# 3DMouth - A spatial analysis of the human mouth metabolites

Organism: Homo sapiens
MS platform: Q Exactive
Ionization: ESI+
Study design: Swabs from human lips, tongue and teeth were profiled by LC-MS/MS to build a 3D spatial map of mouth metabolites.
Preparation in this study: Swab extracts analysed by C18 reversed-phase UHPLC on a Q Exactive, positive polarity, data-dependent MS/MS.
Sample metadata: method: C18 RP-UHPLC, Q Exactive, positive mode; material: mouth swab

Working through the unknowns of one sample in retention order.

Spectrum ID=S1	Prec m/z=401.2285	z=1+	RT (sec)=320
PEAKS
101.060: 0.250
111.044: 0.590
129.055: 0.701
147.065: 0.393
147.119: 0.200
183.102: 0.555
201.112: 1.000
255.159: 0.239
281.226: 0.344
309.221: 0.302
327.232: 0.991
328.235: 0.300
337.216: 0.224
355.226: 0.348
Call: Tentative composition C24H33O5+. This scan alone may not settle the call. Estimated probability 0.54.
Peaks:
- 101.060: C5H9O2+
- 111.044: C6H7O2+
- 129.055: C6H9O3+
- 147.065: C6H11O4+
- 147.119: C11H15+
- 183.102: C10H15O3+
- 201.112: C10H17O4+
- 255.159: C14H23O4+
- 281.226: C21H29+
- 309.221: C22H29O+
- 327.232: C22H31O2+
- 337.216: C23H29O2+
- 355.226: C23H31O3+

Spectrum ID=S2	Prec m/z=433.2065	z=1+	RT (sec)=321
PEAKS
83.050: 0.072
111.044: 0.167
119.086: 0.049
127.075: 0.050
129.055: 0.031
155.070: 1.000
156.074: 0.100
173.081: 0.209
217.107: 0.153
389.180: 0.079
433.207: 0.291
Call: Tentatively 1,4,7,14,17,20-hexaoxacyclohexacosane-8,13,21,26-tetrone, O=C1CCCCC(=O)OCCOCCOC(=O)CCCCC(=O)OCCOCCO1 (C20H32O10, [M+H]+). Estimated probability 0.67.
Peaks:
- 83.050: C5H7O+
- 111.044: C6H7O2+
- 119.086: C9H11+
- 127.075: C7H11O2+
- 173.081: C8H13O4+
- 217.107: C10H17O5+
- 389.180: C18H29O9+
- 433.207: C20H33O10+ precursor
Candidates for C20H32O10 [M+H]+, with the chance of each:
- 1,4,7,14,17,20-hexaoxacyclohexacosane-8,13,21,26-tetrone, O=C1CCCCC(=O)OCCOCCOC(=O)CCCCC(=O)OCCOCCO1: 67%
- none of these: 33%

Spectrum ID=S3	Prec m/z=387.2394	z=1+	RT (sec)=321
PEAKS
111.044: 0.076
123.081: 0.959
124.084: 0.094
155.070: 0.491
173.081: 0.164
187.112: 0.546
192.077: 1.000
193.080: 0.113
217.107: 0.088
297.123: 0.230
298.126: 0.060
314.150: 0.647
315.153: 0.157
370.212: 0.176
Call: Tentative composition C21H31N4O3+. Estimated probability 0.75.
Peaks:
- 111.044: C6H7O2+
- 123.081: C8H11O+
- 173.081: C9H9N4+
- 187.112: C13H15O+
- 192.077: C9H10N3O2+
- 217.107: C11H13N4O+
- 314.150: C17H20N3O3+
- 370.212: C21H28N3O3+

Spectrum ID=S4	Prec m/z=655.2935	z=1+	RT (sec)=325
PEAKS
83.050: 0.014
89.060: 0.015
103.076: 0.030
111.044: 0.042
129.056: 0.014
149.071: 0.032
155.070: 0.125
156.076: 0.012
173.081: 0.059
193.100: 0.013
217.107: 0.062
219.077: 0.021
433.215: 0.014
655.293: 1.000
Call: C30H48NaO14+; most likely C30H48O14 as [M+Na]+. No structure assigned. Another ion of the same compound would help confirm this. Estimated probability 0.86.
Peaks:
- 83.050: C5H7O+
- 89.060: C4H9O2+
- 103.076: C5H11O2+
- 111.044: C6H7O2+
- 129.056: C6H9O3+
- 655.293: C30H48NaO14+ precursor

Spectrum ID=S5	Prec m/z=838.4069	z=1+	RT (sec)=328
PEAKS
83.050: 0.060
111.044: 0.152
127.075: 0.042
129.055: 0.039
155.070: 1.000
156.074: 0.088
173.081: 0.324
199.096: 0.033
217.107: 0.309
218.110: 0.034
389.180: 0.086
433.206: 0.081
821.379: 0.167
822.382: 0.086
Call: C38H64NO19+; most likely C38H60O19 as [M+NH4]+. No structure assigned. Estimated probability 0.89.
Peaks:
- 83.050: C5H7O+
- 111.044: C6H7O2+
- 127.075: C7H11O2+
- 173.081: C8H13O4+
- 217.107: C10H17O5+
- 821.379: C38H61O19+
- 822.382: C37H60NO19+

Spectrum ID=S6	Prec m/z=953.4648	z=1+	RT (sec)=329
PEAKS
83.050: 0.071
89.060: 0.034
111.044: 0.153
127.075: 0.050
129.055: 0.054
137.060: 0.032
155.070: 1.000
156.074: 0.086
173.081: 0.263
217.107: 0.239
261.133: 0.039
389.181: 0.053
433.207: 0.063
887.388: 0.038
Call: Tentative composition C44H73O22+. Another ion of the same compound would help confirm this. Estimated probability 0.67.
Peaks:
- 83.050: C5H7O+
- 111.044: C6H7O2+
- 127.075: C7H11O2+
- 129.055: C6H9O3+
- 173.081: C8H13O4+
- 217.107: C10H17O5+
- 389.181: C18H29O9+

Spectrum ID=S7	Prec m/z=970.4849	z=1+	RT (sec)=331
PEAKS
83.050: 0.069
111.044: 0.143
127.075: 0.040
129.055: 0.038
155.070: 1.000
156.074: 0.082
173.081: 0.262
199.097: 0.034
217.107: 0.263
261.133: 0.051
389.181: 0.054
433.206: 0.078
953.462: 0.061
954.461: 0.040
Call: Tentative composition C44H76NO22+. Estimated probability 0.70.
Peaks:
- 83.050: C5H7O+
- 111.044: C6H7O2+
- 127.075: C7H11O2+
- 173.081: C8H13O4+
- 217.107: C10H17O5+
- 261.133: C12H21O6+
- 389.181: C18H29O9+
- 953.462: C44H73O22+
- 954.461: C43H72NO22+

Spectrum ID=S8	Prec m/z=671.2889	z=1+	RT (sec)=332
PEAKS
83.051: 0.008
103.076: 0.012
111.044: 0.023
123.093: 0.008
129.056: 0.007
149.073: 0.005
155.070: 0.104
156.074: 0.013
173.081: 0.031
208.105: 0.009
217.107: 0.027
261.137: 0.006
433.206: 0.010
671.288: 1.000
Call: C30H48NaO15+; most likely C30H48O15 as [M+Na]+. No structure assigned. Another ion of the same compound would help confirm this. Estimated probability 0.89.
Peaks:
- 83.051: C5H7O+
- 103.076: C5H11O2+
- 111.044: C6H7O2+
- 129.056: C6H9O3+
- 671.288: C30H48NaO15+ precursor

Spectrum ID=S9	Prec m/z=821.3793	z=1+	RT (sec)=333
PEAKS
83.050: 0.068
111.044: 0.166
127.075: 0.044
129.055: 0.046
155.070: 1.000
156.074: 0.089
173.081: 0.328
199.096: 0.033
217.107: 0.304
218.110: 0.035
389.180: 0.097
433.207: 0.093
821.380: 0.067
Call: Tentative composition C38H61O19+. Estimated probability 0.58.
Peaks:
- 83.050: C5H7O+
- 111.044: C6H7O2+
- 127.075: C7H11O2+
- 129.055: C6H9O3+
- 173.081: C8H13O4+
- 217.107: C10H17O5+
- 821.380: C38H61O19+ precursor
Candidates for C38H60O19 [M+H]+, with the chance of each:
- O=C1CCCCC(=O)OCCOCCOC(=O)CCCCC(=O)OCCOC(=O)CCCCC(=O)OCCOCCOC(=O)CCCCC(=O)OCCOCCO1 (in silico): 18%
- none of these: 82%

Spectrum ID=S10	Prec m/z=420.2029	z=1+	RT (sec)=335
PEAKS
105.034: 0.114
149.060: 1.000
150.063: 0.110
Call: [M+NH4]+ of C22H26O7, probably 2-[2-[2-(2-benzoyloxyethoxy)ethoxy]ethoxy]ethyl benzoate, O=C(OCCOCCOCCOCCOC(=O)c1ccccc1)c1ccccc1. Estimated probability 0.77.
Peaks:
- 105.034: C7H5O+ benzoyl
- 149.060: C9H9O2+
Candidates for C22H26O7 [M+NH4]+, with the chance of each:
- 2-[2-[2-(2-benzoyloxyethoxy)ethoxy]ethoxy]ethyl benzoate, O=C(OCCOCCOCCOCCOC(=O)c1ccccc1)c1ccccc1: 77%
- none of these: 23%

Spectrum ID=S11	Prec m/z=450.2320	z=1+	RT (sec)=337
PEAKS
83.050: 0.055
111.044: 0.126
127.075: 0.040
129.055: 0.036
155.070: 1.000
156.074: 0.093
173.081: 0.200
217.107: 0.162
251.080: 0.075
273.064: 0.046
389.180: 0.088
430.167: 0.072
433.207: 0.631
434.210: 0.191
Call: [M+NH4]+ of C20H32O10, probably 1,4,7,14,17,20-hexaoxacyclohexacosane-8,13,21,26-tetrone, O=C1CCCCC(=O)OCCOCCOC(=O)CCCCC(=O)OCCOCCO1. Estimated probability 0.73.
Peaks:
- 83.050: C5H7O+
- 111.044: C6H7O2+
- 173.081: C8H13O4+
- 217.107: C10H17O5+
- 251.080: C9H15O8+
- 389.180: C18H29O9+
- 433.207: C20H33O10+
Candidates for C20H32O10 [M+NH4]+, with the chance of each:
- 1,4,7,14,17,20-hexaoxacyclohexacosane-8,13,21,26-tetrone, O=C1CCCCC(=O)OCCOCCOC(=O)CCCCC(=O)OCCOCCO1: 73%
- none of these: 27%

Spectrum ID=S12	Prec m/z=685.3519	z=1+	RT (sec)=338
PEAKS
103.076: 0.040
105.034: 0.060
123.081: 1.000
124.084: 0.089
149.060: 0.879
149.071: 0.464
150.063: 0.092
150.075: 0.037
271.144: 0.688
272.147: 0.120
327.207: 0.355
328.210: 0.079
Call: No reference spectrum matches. No formula scored well.

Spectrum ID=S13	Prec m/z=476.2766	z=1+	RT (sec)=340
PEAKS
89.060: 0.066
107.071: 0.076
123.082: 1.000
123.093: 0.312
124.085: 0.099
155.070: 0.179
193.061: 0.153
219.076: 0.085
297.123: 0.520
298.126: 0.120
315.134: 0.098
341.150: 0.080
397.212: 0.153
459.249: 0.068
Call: Tentative composition C25H38N3O6+. Another ion of the same compound would help confirm this. Estimated probability 0.82.
Peaks:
- 107.071: C4H11O3+
- 123.082: C8H11O+
- 123.093: C7H11N2+
- 193.061: C9H9N2O3+
- 219.076: C11H11N2O3+
- 315.134: C17H19N2O4+
- 397.212: C23H29N2O4+
- 459.249: C25H35N2O6+

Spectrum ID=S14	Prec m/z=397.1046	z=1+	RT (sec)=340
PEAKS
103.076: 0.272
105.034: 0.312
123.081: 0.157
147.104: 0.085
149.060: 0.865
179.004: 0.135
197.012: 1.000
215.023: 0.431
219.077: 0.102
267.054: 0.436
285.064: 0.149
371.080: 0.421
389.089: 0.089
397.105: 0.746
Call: Tentative composition C20H22KO6+.

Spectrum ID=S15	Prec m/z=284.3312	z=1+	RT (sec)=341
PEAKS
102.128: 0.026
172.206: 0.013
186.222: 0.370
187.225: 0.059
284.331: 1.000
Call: Tentative composition C19H42N+. Estimated probability 0.77.
Peaks:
- 102.128: C6H16N+
- 186.222: C12H28N+
- 284.331: C19H42N+ precursor

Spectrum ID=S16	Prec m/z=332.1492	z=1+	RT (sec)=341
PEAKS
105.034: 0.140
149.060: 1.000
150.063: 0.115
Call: [M+NH4]+ of C18H18O5, probably Diethylene glycol dibenzoate, O=C(OCCOCCOC(=O)c1ccccc1)c1ccccc1. Estimated probability 0.76.
Peaks:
- 105.034: C7H5O+ benzoyl
- 149.060: C9H9O2+
Candidates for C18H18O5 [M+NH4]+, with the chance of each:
- Diethylene glycol dibenzoate, O=C(OCCOCCOC(=O)c1ccccc1)c1ccccc1: 76%
- none of these: 24%

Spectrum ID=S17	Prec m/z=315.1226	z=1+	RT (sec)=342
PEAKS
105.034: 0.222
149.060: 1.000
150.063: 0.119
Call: [M+H]+ of C18H18O5, probably Diethylene glycol dibenzoate, O=C(OCCOCCOC(=O)c1ccccc1)c1ccccc1. Estimated probability 0.84.
Peaks:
- 105.034: C7H5O+ benzoyl
- 149.060: C9H9O2+
Candidates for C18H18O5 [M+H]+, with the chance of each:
- Diethylene glycol dibenzoate, O=C(OCCOCCOC(=O)c1ccccc1)c1ccccc1: 84%
- none of these: 16%

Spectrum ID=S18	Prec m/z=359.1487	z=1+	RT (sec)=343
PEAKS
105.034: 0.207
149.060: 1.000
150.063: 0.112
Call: [M+H]+ of C20H22O6, probably Triethylene glycol dibenzoate, O=C(OCCOCCOCCOC(=O)c1ccccc1)c1ccccc1. Estimated probability 0.89.
Peaks:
- 105.034: C7H5O+ benzoyl
- 149.060: C9H9O2+
Candidates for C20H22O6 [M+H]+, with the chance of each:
- Triethylene glycol dibenzoate, O=C(OCCOCCOCCOC(=O)c1ccccc1)c1ccccc1: 89%
- none of these: 11%

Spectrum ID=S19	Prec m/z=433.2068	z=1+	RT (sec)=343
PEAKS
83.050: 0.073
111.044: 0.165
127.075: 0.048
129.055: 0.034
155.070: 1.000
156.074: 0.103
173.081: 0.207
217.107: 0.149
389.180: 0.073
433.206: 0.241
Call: Tentatively 1,4,7,14,17,20-hexaoxacyclohexacosane-8,13,21,26-tetrone, O=C1CCCCC(=O)OCCOCCOC(=O)CCCCC(=O)OCCOCCO1 (C20H32O10, [M+H]+). Estimated probability 0.67.
Peaks:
- 83.050: C5H7O+
- 111.044: C6H7O2+
- 127.075: C7H11O2+
- 173.081: C8H13O4+
- 217.107: C10H17O5+
- 389.180: C18H29O9+
- 433.206: C20H33O10+ precursor
Candidates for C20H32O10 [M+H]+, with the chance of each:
- 1,4,7,14,17,20-hexaoxacyclohexacosane-8,13,21,26-tetrone, O=C1CCCCC(=O)OCCOCCOC(=O)CCCCC(=O)OCCOCCO1: 67%
- none of these: 33%

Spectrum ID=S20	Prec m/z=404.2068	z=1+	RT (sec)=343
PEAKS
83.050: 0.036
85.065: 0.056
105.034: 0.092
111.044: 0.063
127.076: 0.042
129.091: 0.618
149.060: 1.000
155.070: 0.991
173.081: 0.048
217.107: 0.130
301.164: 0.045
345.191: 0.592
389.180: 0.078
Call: Tentative composition C22H30NO6+. Estimated probability 0.79.
Peaks:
- 85.065: C5H9O+
- 105.034: C7H5O+
- 111.044: C6H7O2+
- 127.076: C7H11O2+
- 129.091: C7H13O2+
- 149.060: C9H9O2+
- 173.081: C8H13O4+
- 217.107: C10H17O5+
- 301.164: C15H25O6+

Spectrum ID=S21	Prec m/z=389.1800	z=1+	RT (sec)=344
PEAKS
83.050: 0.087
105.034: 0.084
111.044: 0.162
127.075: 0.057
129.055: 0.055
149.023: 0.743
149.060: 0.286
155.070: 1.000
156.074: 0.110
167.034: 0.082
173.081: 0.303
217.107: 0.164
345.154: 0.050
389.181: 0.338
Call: Tentatively 1,4,7,14,17-pentaoxacyclotricosane-8,13,18,23-tetrone, O=C1CCCCC(=O)OCCOC(=O)CCCCC(=O)OCCOCCO1 (C18H28O9, [M+H]+). Estimated probability 0.64.
Peaks:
- 83.050: C5H7O+
- 105.034: C7H5O+
- 111.044: C6H7O2+
- 127.075: C7H11O2+
- 129.055: C6H9O3+
- 149.023: C8H5O3+
- 149.060: C9H9O2+
- 167.034: C8H7O4+
- 173.081: C8H13O4+
- 217.107: C10H17O5+
- 345.154: C16H25O8+
- 389.181: C18H29O9+ precursor
Candidates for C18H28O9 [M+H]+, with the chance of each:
- 1,4,7,14,17-pentaoxacyclotricosane-8,13,18,23-tetrone, O=C1CCCCC(=O)OCCOC(=O)CCCCC(=O)OCCOCCO1: 64%
- none of these: 36%

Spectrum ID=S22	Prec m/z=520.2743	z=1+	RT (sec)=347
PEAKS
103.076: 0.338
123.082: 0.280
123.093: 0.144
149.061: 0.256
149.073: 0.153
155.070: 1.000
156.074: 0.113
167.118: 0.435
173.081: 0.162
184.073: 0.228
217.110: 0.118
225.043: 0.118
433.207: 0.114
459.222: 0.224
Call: C24H42NO11+; most likely C24H38O11 as [M+NH4]+. No structure assigned. Estimated probability 0.82.
Peaks:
- 103.076: C5H11O2+
- 123.082: C8H11O+
- 149.061: C9H9O2+
- 173.081: C8H13O4+
- 433.207: C20H33O10+
- 459.222: C22H35O10+

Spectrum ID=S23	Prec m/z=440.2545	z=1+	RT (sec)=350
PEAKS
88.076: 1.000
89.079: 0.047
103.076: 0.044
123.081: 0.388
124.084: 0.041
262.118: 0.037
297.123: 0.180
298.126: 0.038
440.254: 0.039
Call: Tentative composition C25H34N3O4+. Estimated probability 0.82.
Peaks:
- 88.076: C4H10NO+
- 103.076: C5H11O2+
- 123.081: C8H11O+
- 297.123: C17H17N2O3+
- 440.254: C25H34N3O4+ precursor

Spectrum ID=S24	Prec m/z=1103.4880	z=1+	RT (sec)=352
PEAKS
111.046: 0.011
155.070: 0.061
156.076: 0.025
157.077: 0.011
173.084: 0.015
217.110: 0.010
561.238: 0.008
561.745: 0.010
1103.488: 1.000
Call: Tentative composition C52H79O25+. This scan alone may not settle the call.

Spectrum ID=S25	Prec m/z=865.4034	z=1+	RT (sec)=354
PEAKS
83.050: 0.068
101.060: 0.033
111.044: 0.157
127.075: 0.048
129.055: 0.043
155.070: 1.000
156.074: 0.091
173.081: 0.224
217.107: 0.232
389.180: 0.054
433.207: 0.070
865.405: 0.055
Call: Tentative composition C40H65O20+. Estimated probability 0.81.
Peaks:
- 83.050: C5H7O+
- 111.044: C6H7O2+
- 127.075: C7H11O2+
- 129.055: C6H9O3+
- 173.081: C8H13O4+
- 217.107: C10H17O5+
- 865.405: C40H65O20+ precursor

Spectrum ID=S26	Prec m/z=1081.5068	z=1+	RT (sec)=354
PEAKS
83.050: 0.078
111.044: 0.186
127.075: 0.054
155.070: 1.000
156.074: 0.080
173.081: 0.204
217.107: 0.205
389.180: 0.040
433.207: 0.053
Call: Tentative composition C50H81O25+. Estimated probability 0.56.
Peaks:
- 83.050: C5H7O+
- 111.044: C6H7O2+
- 127.075: C7H11O2+
- 173.081: C8H13O4+
- 217.107: C10H17O5+

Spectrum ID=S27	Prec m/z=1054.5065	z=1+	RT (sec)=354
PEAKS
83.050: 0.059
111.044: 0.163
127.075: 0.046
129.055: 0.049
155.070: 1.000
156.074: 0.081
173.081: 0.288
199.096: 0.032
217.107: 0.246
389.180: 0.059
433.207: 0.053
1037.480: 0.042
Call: Tentative composition C48H80NO24+. Estimated probability 0.69.
Peaks:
- 83.050: C5H7O+
- 111.044: C6H7O2+
- 127.075: C7H11O2+
- 129.055: C6H9O3+
- 173.081: C8H13O4+
- 217.107: C10H17O5+
- 1037.480: C48H77O24+

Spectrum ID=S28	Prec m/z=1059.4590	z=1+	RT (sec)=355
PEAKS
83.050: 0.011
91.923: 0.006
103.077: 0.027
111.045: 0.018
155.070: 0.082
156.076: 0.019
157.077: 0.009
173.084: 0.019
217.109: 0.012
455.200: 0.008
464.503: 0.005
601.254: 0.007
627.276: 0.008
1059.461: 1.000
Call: C48H76NaO24+; most likely C48H76O24 as [M+Na]+. No structure assigned. Another ion of the same compound would help confirm this. Estimated probability 0.72.
Peaks:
- 83.050: C5H7O+
- 103.077: C5H11O2+
- 111.045: C6H7O2+
- 217.109: C10H17O5+
- 1059.461: C48H76NaO24+ precursor

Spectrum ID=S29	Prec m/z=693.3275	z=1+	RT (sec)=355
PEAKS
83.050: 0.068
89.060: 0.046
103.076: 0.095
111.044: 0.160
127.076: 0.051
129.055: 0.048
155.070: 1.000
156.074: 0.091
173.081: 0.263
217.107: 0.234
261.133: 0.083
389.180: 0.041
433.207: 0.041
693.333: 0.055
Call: C32H53O16+; most likely C32H52O16 as [M+H]+. No structure assigned. Estimated probability 0.76.
Peaks:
- 83.050: C5H7O+
- 89.060: C4H9O2+
- 103.076: C5H11O2+
- 111.044: C6H7O2+
- 127.076: C7H11O2+
- 129.055: C6H9O3+
- 173.081: C8H13O4+
- 217.107: C10H17O5+
- 261.133: C12H21O6+
- 389.180: C18H29O9+
- 433.207: C20H33O10+
- 693.333: C32H53O16+ precursor
